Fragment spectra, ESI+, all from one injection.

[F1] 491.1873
132.0445 = 1000 <C8H6NO+>
85.0291 = 560 <C4H5O2+>
145.0496 = 315 <C6H9O4+>
163.0602 = 167 <C6H11O5+>
127.0392 = 156 <C6H7O3+>
97.0290 = 134 <C5H5O2+>
69.0343 = 84 <C4H5O+>
123.0442 = 55 <C7H7O2+>
61.0293 = 50 <C2H5O2+>
109.0287 = 49 <C6H5O2+>
Call: [M+NH4]+ of C20H27NO12; a weak lead is Proteacin, N#CC(OC1OC(CO)C(O)C(O)C1O)c1ccc(OC2OC(CO)C(O)C(O)C2O)cc1 or something close to it. CE 27.5.
Chance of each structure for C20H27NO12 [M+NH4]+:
- Proteacin, N#CC(OC1OC(CO)C(O)C(O)C1O)c1ccc(OC2OC(CO)C(O)C(O)C2O)cc1 (25%)
- Dhurrin 6'-glucoside, N#CC(OC1OC(COC2OC(CO)C(O)C(O)C2O)C(O)C(O)C1O)c1ccc(O)cc1 (3%)
- something else (72%)

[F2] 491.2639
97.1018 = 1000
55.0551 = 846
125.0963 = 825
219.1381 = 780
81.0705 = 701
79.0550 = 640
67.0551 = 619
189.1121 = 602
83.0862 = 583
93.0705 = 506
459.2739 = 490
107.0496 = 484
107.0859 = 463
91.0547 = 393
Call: Small ions: 125.0963 C8H13O+, 107.0859 C8H11+, 107.0496 C7H7O+, 97.1018 C7H13+, 93.0705 C7H9+, 91.0547 C7H7+, 83.0862 C6H11+, 81.0705 C6H9+. Possible markers: 91.0547 (benzyl or tropylium). CE 27.5.

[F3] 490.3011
275.2006 = 1000
293.2111 = 867 <C18H29O3+>
81.0706 = 441 <C6H9+>
67.0551 = 201 <C5H7+>
109.0652 = 155 <C7H9O+>
93.0705 = 152 <C7H9+>
85.0290 = 148 <C4H5O2+>
105.0702 = 144 <C8H9+>
91.0548 = 143 <C7H7+>
95.0861 = 136 <C7H11+>
79.0549 = 128 <C6H7+>
119.0857 = 119 <C9H11+>
133.1013 = 112 <C10H13+>
147.1170 = 109 <C11H15+>
Call: Best ion formula, uncertain: C24H44NO9+. CE 27.5.

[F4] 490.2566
349.2374 = 1000 <C21H33O4+>
275.2007 = 420 <C18H27O2+>
81.0706 = 140 <C6H9+>
93.0704 = 137 <C7H9+>
67.0551 = 133 <C5H7+>
105.0703 = 119 <C8H9+>
91.0548 = 111 <C7H7+>
95.0861 = 99 <C7H11+>
131.0858 = 86 <C10H11+>
79.0549 = 83 <C6H7+>
133.1013 = 82 <C10H13+>
107.0860 = 76 <C8H11+>
293.2114 = 76 <C18H29O3+>
69.0707 = 75 <C5H9+>
Call: Best ion formula, uncertain: C23H41NO8P+. CE 27.5.

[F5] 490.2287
85.0290 = 1000 <C4H5O2+>
71.0500 = 653 <C4H7O+>
329.1019 = 465
129.0549 = 460 <C6H9O3+>
177.0548 = 387 <C10H9O3+>
167.0706 = 195 <C9H11O3+>
145.0284 = 179 <C9H5O2+>
147.0651 = 177 <C6H11O4+>
91.0548 = 171 <C7H7+>
69.8977 = 120
149.0232 = 119 <C8H5O3+>
97.0288 = 111 <C5H5O2+>
268.0728 = 109 <C16H12O4+•>
165.0904 = 106
Call: [M+NH4]+ of C22H32O11; a weak lead is Eugenol rutinoside, C=CCc1ccc(OC2OC(COC3OC(C)C(O)C(O)C3O)C(O)C(O)C2O)c(OC)c1 or something close to it. CE 27.5.
Chance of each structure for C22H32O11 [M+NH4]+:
- Eugenol rutinoside, C=CCc1ccc(OC2OC(COC3OC(C)C(O)C(O)C3O)C(O)C(O)C2O)c(OC)c1 (34%)
- something else (66%)

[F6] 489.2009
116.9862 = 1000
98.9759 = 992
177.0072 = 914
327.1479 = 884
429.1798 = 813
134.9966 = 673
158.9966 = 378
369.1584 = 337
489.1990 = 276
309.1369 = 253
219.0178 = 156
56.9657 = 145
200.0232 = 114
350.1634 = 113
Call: Precursor loses C2H4O2 to 429.1798, C6H10O5 to 327.1479, C6H12O6 to 309.1369. CE 27.5.

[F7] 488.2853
277.2166 = 1000 <C18H29O2+>
435.2372 = 504 <C24H35O7+>
81.0706 = 492 <C6H9+>
417.2276 = 406 <C24H33O6+>
91.0549 = 347 <C7H7+>
295.2257 = 337
79.0548 = 318 <C6H7+>
165.1274 = 295 <C11H17O+>
93.0704 = 279 <C7H9+>
453.2470 = 276
67.0551 = 253 <C5H7+>
95.0860 = 252 <C7H11+>
111.0809 = 223 <C7H11O+>
83.0861 = 222 <C6H11+>
Call: Best ion formula, uncertain: C24H42NO9+. CE 27.5.

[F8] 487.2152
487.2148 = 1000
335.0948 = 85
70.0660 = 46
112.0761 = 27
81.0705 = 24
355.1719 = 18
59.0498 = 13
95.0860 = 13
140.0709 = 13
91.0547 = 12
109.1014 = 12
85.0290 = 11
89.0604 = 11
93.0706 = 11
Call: Small ions: 140.0709 C7H10NO2+, 112.0761 C6H10NO+, 109.1014 C8H13+, 95.0860 C7H11+, 93.0706 C7H9+, 91.0547 C7H7+, 89.0604 C4H9O2+, 85.0290 C4H5O2+, 81.0705 C6H9+, 59.0498 C3H7O+. CE 27.5.

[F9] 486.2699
81.0707 = 1000 <C6H9+>
433.2216 = 952 <C24H33O7+>
275.2012 = 951 <C18H27O2+>
451.2317 = 873
79.0549 = 463 <C6H7+>
105.0701 = 451 <C8H9+>
67.0549 = 415 <C5H7+>
91.0548 = 390 <C7H7+>
109.0650 = 372 <C7H9O+>
95.0497 = 321 <C6H7O+>
55.0550 = 314 <C4H7+>
93.0704 = 305 <C7H9+>
95.0859 = 291 <C7H11+>
147.1165 = 289 <C11H15+>
Call: Best ion formula, uncertain: C24H40NO9+. CE 27.5.

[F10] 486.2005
70.0408 = 1000
324.1475 = 734 <C16H23ClN3O2+>
85.0291 = 157 <C4H5O2+>
125.0155 = 126 <C7H6Cl+>
306.1369 = 123 <C16H21ClN3O+>
486.1996 = 107 <precursor>
151.0310 = 105 <C9H8Cl+>
69.0343 = 72 <C4H5O+>
97.0288 = 47 <C5H5O2+>
179.0624 = 46 <C11H12Cl+>
165.0465 = 41 <C10H10Cl+>
Call: [M+H]+ of C22H32ClN3O7; a weak lead is CC(C)(COC1OC(CO)C(O)C(O)C1O)C(O)(CCc1ccc(Cl)cc1)Cn1cncn1 or something close to it. CE 27.5.
Chance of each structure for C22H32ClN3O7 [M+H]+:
- CC(C)(COC1OC(CO)C(O)C(O)C1O)C(O)(CCc1ccc(Cl)cc1)Cn1cncn1 (64%)
- CC(C)(CO)C(CCc1ccc(Cl)cc1)(Cn1cncn1)OC1OC(CO)C(O)C(O)C1O (in silico) (4%)
- something else (32%)

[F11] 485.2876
313.2737 = 1000 <C19H37O3+>
57.0708 = 219 <C4H9+>
71.0863 = 159 <C5H11+>
95.0861 = 81 <C7H11+>
85.1018 = 72 <C6H13+>
57.0344 = 67 <C3H5O+>
81.0706 = 64 <C6H9+>
83.0863 = 46 <C6H11+>
69.0708 = 42 <C5H9+>
67.0550 = 40 <C5H7+>
Call: Tentatively the lipid LPG 16:0 (C22H45O9P, [M+H]+). CE 27.5.

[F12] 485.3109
81.0705 = 1000 <C6H9+>
95.0861 = 734 <C7H11+>
109.1016 = 594 <C8H13+>
107.0860 = 514 <C8H11+>
93.0703 = 436 <C7H9+>
69.0707 = 432 <C5H9+>
121.1013 = 403 <C9H13+>
123.1171 = 380 <C9H15+>
67.0550 = 347 <C5H7+>
306.1371 = 287
137.1325 = 269 <C10H17+>
449.2873 = 267
135.1168 = 265 <C10H15+>
79.0548 = 253 <C6H7+>
Call: Best ion formula, uncertain: C26H45O8+. CE 27.5.

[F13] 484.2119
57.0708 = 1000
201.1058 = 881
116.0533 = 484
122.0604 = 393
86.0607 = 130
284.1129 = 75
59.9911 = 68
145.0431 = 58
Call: Small ions: 122.0604 C7H8NO+, 86.0607 C4H8NO+. CE 27.5.

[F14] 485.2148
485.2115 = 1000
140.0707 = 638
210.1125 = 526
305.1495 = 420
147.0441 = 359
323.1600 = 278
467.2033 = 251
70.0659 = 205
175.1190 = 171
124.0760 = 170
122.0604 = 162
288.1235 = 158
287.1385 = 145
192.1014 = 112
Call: Small ions: 140.0707 C7H10NO2+, 124.0760 C7H10NO+, 122.0604 C7H8NO+. CE 27.5.

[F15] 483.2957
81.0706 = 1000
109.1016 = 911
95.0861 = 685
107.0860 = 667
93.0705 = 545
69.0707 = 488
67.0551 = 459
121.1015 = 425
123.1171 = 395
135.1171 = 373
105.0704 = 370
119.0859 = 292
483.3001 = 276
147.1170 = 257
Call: Small ions: 147.1170 C11H15+, 135.1171 C10H15+, 123.1171 C9H15+, 121.1015 C9H13+, 119.0859 C9H11+, 109.1016 C8H13+, 107.0860 C8H11+, 105.0704 C8H9+, 95.0861 C7H11+, 93.0705 C7H9+, 81.0706 C6H9+. CE 27.5.

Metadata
Source given for the study: Macadamia ternifolia
Instrument: Q Exactive
Study: Reference metabolome of Macadamia ternifolia, several tissues, redundant spectra removed
